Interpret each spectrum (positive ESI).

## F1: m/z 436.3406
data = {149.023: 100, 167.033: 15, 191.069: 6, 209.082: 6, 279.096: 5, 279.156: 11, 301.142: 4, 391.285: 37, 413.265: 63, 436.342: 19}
Likely formula C26H42O4 ([M+NH4]+, ion C26H46NO4+). This scan alone may not settle the call. Elutes at 6.5 min.
Annotated peaks: 149.023: C8H5O3+; 167.033: C8H7O4+; 209.082: C11H13O4+; 391.285: C24H39O4+; 436.342: C26H46NO4+ (precursor)

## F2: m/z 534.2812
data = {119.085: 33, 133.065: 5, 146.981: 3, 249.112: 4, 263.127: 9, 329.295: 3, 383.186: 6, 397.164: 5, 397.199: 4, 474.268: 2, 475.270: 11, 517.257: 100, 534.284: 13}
Low-mass fragments fit 119.085 C9H11+. Candidate ion formulas, none certain: C30H41NNaO6+ (score 0.12, explains 82%); C24H44N3O8S+ (score 0.11, explains 90%). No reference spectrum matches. Elutes at 1.9 min.

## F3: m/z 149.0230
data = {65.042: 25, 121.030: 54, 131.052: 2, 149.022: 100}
Composition C8H5O3+; not identified further. May be an in-source fragment. Elutes at 1.2 min.

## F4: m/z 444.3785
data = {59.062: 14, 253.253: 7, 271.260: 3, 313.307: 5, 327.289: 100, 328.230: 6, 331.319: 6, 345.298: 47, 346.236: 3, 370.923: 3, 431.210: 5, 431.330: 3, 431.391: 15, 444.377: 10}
Candidate ion formulas, none certain: C24H50N3O4+ (score 0.27, explains 43%). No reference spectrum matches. Elutes at 3.2 min.

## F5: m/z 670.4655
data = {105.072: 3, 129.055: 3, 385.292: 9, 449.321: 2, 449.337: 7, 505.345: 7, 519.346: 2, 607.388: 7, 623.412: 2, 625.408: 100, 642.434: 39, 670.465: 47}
Losses from the precursor: C2H4 to 642.434, C2H7N to 625.408. No formula scored well. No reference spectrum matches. Elutes at 5.0 min.

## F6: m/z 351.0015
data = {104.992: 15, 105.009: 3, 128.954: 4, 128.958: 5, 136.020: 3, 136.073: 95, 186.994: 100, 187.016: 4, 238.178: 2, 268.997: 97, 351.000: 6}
Likely salt cluster ion: C8H12O8Na5+. Elutes at 0.4 min.

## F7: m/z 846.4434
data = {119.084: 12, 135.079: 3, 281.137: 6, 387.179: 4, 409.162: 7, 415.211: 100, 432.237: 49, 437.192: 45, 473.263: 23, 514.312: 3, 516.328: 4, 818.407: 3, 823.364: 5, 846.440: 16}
Ion formula probably C48H64NO12+. Another ion of the same compound would help confirm this. Elutes at 0.7 min.
Annotated peaks: 119.084: C9H11+; 415.211: C24H31O6+; 432.237: C24H34NO6+; 846.440: C48H64NO12+ (precursor)

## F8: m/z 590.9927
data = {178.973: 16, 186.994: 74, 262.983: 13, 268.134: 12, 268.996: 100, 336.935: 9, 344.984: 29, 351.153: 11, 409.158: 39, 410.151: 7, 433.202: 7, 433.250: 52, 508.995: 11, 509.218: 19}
Likely inorganic or metal-containing ion. This scan alone may not settle the call. Elutes at 0.5 min.

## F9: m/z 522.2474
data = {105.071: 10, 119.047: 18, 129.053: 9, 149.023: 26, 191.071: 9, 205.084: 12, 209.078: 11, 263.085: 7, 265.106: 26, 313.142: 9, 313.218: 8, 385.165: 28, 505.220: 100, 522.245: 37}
Ion formula probably C30H36NO7+. Elutes at 1.1 min.
Annotated peaks: 105.071: C8H9+; 149.023: C8H5O3+; 263.085: C21H11+; 265.106: C14H17O5+; 313.142: C19H21O4+; 385.165: C22H25O6+; 505.220: C30H33O7+; 522.245: C30H36NO7+ (precursor)

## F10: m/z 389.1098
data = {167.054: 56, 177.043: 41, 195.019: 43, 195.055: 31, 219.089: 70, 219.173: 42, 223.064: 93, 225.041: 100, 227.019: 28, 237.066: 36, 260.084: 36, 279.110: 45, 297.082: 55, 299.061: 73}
No formula scored well. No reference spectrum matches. Elutes at 1.4 min.

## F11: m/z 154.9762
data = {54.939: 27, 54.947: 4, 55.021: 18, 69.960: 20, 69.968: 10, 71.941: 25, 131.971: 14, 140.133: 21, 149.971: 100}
Likely inorganic or metal-containing ion. Elutes at 1.1 min.

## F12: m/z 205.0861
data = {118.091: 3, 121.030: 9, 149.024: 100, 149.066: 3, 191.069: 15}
Likely Monobutyl phthalate, CCCCOC(=O)c1ccccc1C(=O)O (C12H14O4, [M+H-H2O]+). Likely class: Benzene and substituted derivatives. Elutes at 1.2 min.
Annotated peaks: 149.024: C8H5O3+; 191.069: C11H11O3+
Ranked candidates for C12H14O4 [M+H-H2O]+: Monobutyl phthalate, CCCCOC(=O)c1ccccc1C(=O)O (80%); not listed (20%)

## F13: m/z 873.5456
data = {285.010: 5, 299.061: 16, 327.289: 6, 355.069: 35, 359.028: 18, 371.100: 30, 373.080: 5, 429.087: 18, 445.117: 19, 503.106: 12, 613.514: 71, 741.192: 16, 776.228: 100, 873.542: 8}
Composition C46H82O13P+; not identified further. Another ion of the same compound would help confirm this. Elutes at 5.5 min.

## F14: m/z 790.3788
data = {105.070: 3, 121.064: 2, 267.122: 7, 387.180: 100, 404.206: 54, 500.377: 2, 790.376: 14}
Ion formula probably C44H56NO12+. Another ion of the same compound would help confirm this. Elutes at 0.5 min.
Annotated peaks: 267.122: C14H19O5+; 387.180: C22H27O6+; 404.206: C22H30NO6+; 790.376: C44H56NO12+ (precursor)

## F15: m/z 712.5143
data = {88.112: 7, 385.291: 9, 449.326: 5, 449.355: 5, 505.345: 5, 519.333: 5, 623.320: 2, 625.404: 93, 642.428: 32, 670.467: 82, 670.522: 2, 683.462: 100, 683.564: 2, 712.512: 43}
Losses from the precursor: C3H6 to 670.467. Low-mass fragments fit 88.112 C5H14N+. No formula scored well. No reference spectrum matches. Elutes at 5.0 min.

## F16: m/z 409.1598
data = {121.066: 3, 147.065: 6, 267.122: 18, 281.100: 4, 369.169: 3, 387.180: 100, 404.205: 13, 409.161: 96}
Ion formula probably C22H26NaO6+. Another ion of the same compound would help confirm this. Elutes at 0.6 min.

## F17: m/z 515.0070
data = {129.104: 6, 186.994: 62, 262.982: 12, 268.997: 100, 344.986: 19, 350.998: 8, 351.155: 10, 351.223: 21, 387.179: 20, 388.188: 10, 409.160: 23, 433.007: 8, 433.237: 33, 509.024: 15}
Likely inorganic or metal-containing ion. This scan alone may not settle the call. Elutes at 0.4 min.

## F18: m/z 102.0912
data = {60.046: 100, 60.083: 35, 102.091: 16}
Ion formula probably C5H12NO+. Much of the strong signal is not assigned to this ion. Elutes at 6.1 min.

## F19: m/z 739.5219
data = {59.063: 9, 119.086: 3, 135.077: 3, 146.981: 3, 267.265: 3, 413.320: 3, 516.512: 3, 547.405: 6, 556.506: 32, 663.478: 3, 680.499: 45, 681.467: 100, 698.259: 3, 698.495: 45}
Ion formula probably C44H71N2O7+. Another ion of the same compound would help confirm this. Elutes at 6.2 min.

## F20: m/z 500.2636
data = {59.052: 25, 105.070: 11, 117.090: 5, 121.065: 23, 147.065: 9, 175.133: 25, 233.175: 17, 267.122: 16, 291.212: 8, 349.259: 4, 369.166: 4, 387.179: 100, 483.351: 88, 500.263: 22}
Low-mass fragments fit 147.065 C6H11O4+, 121.065 C8H9O+, 105.070 C8H9+. No formula scored well. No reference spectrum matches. Elutes at 0.5 min.

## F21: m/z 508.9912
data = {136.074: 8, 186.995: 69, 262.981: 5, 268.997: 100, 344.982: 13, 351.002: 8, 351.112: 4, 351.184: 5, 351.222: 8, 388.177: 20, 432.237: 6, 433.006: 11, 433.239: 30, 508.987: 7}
Likely inorganic or metal-containing ion. This scan alone may not settle the call. Elutes at 0.4 min.

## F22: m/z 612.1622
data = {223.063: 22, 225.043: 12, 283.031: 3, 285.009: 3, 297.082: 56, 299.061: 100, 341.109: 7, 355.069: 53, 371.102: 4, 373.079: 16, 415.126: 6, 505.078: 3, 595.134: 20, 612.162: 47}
Likely siloxane background ion. Elutes at 5.3 min.

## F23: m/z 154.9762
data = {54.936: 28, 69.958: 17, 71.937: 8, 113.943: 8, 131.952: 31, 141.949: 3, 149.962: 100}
Likely inorganic or metal-containing ion. Elutes at 0.2 min.

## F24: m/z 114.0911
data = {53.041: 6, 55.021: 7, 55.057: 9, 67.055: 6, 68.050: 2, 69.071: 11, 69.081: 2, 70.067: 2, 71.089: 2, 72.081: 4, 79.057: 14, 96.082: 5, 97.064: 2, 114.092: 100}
Ion formula probably C6H12NO+. This spectrum alone may not be enough to confirm it. Elutes at 0.5 min.

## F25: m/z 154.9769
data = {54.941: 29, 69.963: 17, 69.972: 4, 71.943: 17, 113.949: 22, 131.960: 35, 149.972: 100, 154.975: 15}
Likely inorganic or metal-containing ion. Elutes at 2.6 min.

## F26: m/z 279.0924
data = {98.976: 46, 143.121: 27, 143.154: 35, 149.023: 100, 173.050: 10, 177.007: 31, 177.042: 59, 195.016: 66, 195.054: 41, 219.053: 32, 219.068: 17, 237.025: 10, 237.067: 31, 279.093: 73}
Likely calcium adduct ion: CaC10H23O4S+. Elutes at 4.8 min.

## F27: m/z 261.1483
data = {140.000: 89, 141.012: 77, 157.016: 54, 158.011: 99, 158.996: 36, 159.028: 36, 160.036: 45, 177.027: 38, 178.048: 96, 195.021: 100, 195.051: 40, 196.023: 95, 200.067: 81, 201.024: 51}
Composition C16H21O3+; not identified further. Another ion of the same compound would help confirm this. Much of the strong signal is not assigned to this ion. Elutes at 3.5 min.

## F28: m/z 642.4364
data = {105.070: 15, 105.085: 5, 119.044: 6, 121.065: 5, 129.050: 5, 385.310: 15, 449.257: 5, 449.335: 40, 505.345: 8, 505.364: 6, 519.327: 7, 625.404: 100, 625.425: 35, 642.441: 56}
Low-mass fragments fit 121.065 C8H9O+, 105.070 C8H9+. No formula scored well. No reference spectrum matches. Elutes at 5.0 min.

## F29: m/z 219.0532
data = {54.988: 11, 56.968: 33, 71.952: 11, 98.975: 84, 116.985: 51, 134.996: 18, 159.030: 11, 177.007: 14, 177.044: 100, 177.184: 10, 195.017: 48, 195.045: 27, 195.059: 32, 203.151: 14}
Losses from the precursor: C2H2O to 177.044, C3H6 to 177.007. No formula scored well. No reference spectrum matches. Elutes at 1.0 min.

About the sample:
Run type: pooled QC
Title: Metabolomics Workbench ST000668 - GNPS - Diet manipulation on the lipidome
